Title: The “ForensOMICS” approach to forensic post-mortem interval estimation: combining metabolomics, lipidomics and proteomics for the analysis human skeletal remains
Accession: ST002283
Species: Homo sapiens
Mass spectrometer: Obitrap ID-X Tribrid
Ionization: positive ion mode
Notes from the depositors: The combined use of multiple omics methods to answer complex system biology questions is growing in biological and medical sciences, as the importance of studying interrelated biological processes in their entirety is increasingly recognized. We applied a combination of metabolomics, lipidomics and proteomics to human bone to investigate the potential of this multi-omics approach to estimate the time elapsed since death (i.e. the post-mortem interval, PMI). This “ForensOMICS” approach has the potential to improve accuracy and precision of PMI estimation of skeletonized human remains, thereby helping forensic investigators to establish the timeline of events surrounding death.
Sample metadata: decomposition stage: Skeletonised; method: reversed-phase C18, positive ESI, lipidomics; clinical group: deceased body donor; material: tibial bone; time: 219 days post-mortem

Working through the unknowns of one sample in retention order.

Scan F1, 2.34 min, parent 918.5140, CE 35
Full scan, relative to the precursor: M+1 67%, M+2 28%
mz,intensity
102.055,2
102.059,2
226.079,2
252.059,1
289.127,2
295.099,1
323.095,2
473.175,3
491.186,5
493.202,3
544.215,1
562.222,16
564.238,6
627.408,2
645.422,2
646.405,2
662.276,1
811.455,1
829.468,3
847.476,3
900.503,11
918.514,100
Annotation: Tentatively Verucopeptin, CCC(C)CC(C)CC(C)C=C(C)C1OC(O)(C(C)(O)C(=O)NC2C(=O)N3NCCCC3C(=O)N(O)CC(=O)N(C)CC(=O)NCC(=O)N(C)CC(=O)OC2C(C)C)CCC1OC or a related isomer (C43H73N7O13, [M+Na]+). Estimated probability 0.51.
Ranked candidates for C43H73N7O13 [M+Na]+: Verucopeptin, CCC(C)CC(C)CC(C)C=C(C)C1OC(O)(C(C)(O)C(=O)NC2C(=O)N3NCCCC3C(=O)N(O)CC(=O)N(C)CC(=O)NCC(=O)N(C)CC(=O)OC2C(C)C)CCC1OC (0.41); CCC(C)CC(C)CC(C)C=C(C)C(O)C(CCC(=O)C(C)(O)C(=O)N1C(=O)CN(C)C(=O)CNC(=O)CN(C)C(=O)CN(O)C(=O)C2CCCNN2C(=O)C1C(O)C(C)C)OC (0.08); something else (0.51)
Peak assignments: 918.514 = precursor; 900.503 = C43H71N7NaO12+ (H2O lost); 226.079 = C7H13N3NaO4+; 102.055 = C4H8NO2+

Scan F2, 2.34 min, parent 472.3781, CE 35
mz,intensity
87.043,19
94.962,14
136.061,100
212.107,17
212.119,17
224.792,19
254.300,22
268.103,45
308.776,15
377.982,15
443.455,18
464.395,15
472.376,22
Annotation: Ion formula probably C30H50NO3+. A better scan would help confirm this. Some main peaks are unassigned, so the spectrum may be mixed.

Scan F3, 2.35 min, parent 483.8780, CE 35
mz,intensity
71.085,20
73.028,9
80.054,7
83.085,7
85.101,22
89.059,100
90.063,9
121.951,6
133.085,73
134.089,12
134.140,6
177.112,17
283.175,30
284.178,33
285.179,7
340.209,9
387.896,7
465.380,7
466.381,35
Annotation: Low-mass fragments fit 89.059 C4H9O2+, 85.101 C6H13+, 83.085 C6H11+, 73.028 C3H5O2+, 71.085 C5H11+. Possible markers: 89.059 (polyethylene glycol unit).

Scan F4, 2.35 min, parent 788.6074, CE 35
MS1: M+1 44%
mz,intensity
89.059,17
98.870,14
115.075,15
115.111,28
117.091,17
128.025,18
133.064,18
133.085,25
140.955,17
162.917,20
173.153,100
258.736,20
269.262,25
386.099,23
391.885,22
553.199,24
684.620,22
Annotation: Ion formula probably C40H86NO13+. A better scan would help confirm this. Estimated probability 0.71.
Ranked candidates for C40H82O13 [M+NH4]+: CCCCCCCCCCCCCCCCOCCOCCOCCOCCOCCOCCOCCOCCOCCOCCOCCOCCO (0.18); CCCCCCCCCCOCCOCCOCCOCCOCCOCCOCCOCCOCCOCCOCCOCCOCCCCCC (0.03); something else (0.79)
Peak assignments: 173.153 = C10H21O2+; 133.064 = C9H9O+; 117.091 = C6H13O2+; 115.111 = C7H15O+; 115.075 = C6H11O2+; 89.059 = C4H9O2+

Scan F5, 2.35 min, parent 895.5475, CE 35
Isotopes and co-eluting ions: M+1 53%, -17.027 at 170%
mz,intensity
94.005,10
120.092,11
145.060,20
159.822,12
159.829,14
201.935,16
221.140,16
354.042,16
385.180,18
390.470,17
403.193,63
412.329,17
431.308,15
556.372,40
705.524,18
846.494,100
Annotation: Ion formula probably C43H75N8O12+. This ion alone may not settle the call. Estimated probability 0.78.
Peak assignments: 846.494 = C42H68N7O11+ (CH7NO lost); 556.372 = C32H50N3O5+; 431.308 = C18H39N8O4+; 403.193 = C15H27N6O7+; 354.042 = C10H8N7O8+; 145.060 = C5H9N2O3+

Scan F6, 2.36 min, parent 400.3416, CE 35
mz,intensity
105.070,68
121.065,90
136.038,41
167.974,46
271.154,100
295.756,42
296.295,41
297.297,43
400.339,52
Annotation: Ion formula probably C23H46NO4+. The spectrum may be mixed.

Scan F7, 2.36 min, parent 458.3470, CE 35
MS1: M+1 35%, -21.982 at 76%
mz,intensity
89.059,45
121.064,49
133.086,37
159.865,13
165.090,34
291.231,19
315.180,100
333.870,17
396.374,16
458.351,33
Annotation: Tentatively CCCCCCCCCc1ccc(OCCOCCOCCOCCOCCO)cc1 or a related isomer (C25H44O6, [M+NH4]+). Estimated probability 0.51.
Ranked candidates for C25H44O6 [M+NH4]+: CCCCCCC(C)(C)c1ccc(OCCOCCOCCOCCOCCO)cc1 (0.28); CCCCCCCCCc1ccc(OCCOCCOCCOCCOCCO)cc1 (0.14); something else (0.58)
Peak assignments: 458.351 = precursor; 315.180 = C16H27O6+; 165.090 = C10H13O2+; 121.064 = C8H9O+

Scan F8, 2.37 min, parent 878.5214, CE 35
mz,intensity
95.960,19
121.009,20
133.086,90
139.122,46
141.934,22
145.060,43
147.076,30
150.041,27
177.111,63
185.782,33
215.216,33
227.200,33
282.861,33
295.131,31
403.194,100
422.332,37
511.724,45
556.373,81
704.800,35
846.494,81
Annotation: Losses from the precursor: CH4O to 846.494. Low-mass fragments fit 147.076 C5H11N2O3+, 145.060 C5H9N2O3+, 139.122 C8H15N2+.

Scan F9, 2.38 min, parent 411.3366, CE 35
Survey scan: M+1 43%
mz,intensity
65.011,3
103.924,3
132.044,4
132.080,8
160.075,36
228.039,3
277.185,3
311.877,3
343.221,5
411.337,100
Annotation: Tentative formulas, best first: C27H43N2O+ (score 0.62, explains 50%). Top candidate: [M+H]+ of C27H42N2O. Under C27H43N2O+: assigned ions: 160.075 C10H10NO+, 132.080 C9H10N+, 132.044 C8H6NO+.

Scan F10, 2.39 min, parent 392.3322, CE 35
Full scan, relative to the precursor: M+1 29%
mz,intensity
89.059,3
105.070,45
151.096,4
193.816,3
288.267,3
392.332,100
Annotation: Low-mass fragments fit 151.096 C6H15O4+, 105.070 C8H9+, 89.059 C4H9O2+.

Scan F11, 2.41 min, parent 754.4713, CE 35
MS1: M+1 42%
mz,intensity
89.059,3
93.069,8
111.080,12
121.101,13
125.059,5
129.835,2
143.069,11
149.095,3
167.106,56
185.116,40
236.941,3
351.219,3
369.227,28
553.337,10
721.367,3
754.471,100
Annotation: [M+NH4]+ of C40H64O12, probably Nonactin, CC1CC2CCC(O2)C(C)C(=O)OC(C)CC2CCC(O2)C(C)C(=O)OC(C)CC2CCC(O2)C(C)C(=O)OC(C)CC2CCC(O2)C(C)C(=O)O1. Estimated probability 0.77.
Ranked candidates for C40H64O12 [M+NH4]+: Nonactin, CC1CC2CCC(O2)C(C)C(=O)OC(C)CC2CCC(O2)C(C)C(=O)OC(C)CC2CCC(O2)C(C)C(=O)OC(C)CC2CCC(O2)C(C)C(=O)O1 (0.77); something else (0.23)
Peak assignments: 754.471 = precursor; 553.337 = C30H49O9+; 369.227 = C20H33O6+; 185.116 = C10H17O3+; 167.106 = C10H15O2+; 149.095 = C10H13O+; 143.069 = C7H11O3+; 125.059 = C7H9O2+; 121.101 = C9H13+; 111.080 = C7H11O+; 93.069 = C7H9+; 89.059 = C4H9O2+

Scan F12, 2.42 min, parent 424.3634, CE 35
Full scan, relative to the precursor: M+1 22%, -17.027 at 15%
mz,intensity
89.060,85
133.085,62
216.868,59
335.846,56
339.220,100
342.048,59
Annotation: Ion formula probably C22H50NO6+. A better scan would help confirm this. Some main peaks are unassigned, so the spectrum may be mixed.

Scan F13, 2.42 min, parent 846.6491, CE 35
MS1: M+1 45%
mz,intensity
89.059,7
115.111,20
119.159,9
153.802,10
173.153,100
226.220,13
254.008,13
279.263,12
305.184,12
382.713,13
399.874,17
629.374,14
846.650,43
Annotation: Ion C43H92NO14+, likely [M+NH4]+ of C43H88O14; structure open. Likely class: Organooxygen compounds. A better scan would help confirm this. Estimated probability 0.78.
Ranked candidates for C43H88O14 [M+NH4]+: CCCCOCC(C)OCC(C)OCC(C)OCC(C)OCC(C)OCC(C)OCC(C)OCC(C)OCC(C)OCC(C)OCC(C)OCC(C)OCC(C)O (in silico) (0.12); CCCCOC(C)COC(C)COC(C)COC(C)COC(C)COC(C)COC(C)COC(C)COC(C)COC(C)COC(C)COC(C)COC(C)CO (0.07); something else (0.81)
Peak assignments: 846.650 = precursor; 173.153 = C10H21O2+; 115.111 = C7H15O+; 89.059 = C4H9O2+

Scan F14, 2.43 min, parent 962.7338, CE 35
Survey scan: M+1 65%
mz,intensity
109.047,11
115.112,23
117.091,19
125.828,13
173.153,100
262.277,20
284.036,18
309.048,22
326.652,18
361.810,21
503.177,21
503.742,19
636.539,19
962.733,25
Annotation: Low-mass fragments fit 173.153 C10H21O2+, 117.091 C6H13O2+, 115.112 C7H15O+.

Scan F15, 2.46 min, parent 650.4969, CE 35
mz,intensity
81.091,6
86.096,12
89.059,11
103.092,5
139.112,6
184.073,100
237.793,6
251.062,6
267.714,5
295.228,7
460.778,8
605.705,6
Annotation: Low-mass fragments fit 89.059 C4H9O2+, 86.096 C5H12N+.

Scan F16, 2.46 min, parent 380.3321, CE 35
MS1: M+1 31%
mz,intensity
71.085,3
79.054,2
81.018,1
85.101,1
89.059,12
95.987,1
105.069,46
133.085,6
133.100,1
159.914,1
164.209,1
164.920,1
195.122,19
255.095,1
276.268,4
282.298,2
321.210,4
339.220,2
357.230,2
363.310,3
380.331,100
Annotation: Low-mass fragments fit 105.069 C8H9+, 89.059 C4H9O2+, 71.085 C5H11+. Possible markers: 89.059 (polyethylene glycol unit).

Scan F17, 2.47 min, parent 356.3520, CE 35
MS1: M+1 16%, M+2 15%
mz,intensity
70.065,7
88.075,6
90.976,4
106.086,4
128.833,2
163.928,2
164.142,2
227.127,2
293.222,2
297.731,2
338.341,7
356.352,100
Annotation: Composition C22H46NO2+; not identified further. A better scan would help confirm this. Estimated probability 0.90.
Peak assignments: 356.352 = precursor; 338.341 = C22H44NO+ (H2O lost); 164.142 = C11H18N+; 106.086 = C4H12NO2+; 88.075 = C4H10NO+; 70.065 = C4H8N+

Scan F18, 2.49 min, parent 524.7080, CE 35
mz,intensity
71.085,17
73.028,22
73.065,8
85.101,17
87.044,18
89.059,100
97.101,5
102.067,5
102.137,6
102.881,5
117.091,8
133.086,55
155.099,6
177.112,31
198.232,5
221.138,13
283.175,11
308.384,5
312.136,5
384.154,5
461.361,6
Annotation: Low-mass fragments fit 117.091 C6H13O2+, 97.101 C7H13+, 89.059 C4H9O2+, 87.044 C4H7O2+, 85.101 C6H13+, 73.065 C4H9O+, 73.028 C3H5O2+, 71.085 C5H11+. Possible markers: 89.059 (polyethylene glycol unit). The spectrum may be mixed.

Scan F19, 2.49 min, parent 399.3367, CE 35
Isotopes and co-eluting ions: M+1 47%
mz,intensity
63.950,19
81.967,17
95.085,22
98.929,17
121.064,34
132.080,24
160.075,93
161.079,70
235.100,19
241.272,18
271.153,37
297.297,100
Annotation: Low-mass fragments fit 132.080 C9H10N+, 121.064 C8H9O+, 95.085 C7H11+.

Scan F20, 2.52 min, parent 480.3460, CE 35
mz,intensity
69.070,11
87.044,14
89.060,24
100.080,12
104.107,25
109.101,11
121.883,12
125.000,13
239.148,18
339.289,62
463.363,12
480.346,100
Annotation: Ion formula probably C24H51NO6P+. A better scan would help confirm this. Estimated probability 0.60.
Peak assignments: 480.346 = precursor; 339.289 = C21H39O3+; 125.000 = C2H6O4P+; 109.101 = C8H13+; 104.107 = C5H14NO+; 87.044 = C4H7O2+; 69.070 = C5H9+

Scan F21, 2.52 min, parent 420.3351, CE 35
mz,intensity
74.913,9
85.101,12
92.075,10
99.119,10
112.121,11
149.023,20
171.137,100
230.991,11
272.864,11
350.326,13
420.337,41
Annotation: Low-mass fragments fit 171.137 C10H19O2+, 85.101 C6H13+.

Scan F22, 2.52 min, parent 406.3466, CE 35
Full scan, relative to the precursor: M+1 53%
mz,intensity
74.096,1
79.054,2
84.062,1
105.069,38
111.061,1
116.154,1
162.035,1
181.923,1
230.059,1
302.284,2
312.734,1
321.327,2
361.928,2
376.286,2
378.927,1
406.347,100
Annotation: Tentative formulas, best first: C29H44N+ (score 0.50, explains 43%). Low-mass fragments fit 105.069 C8H9+.
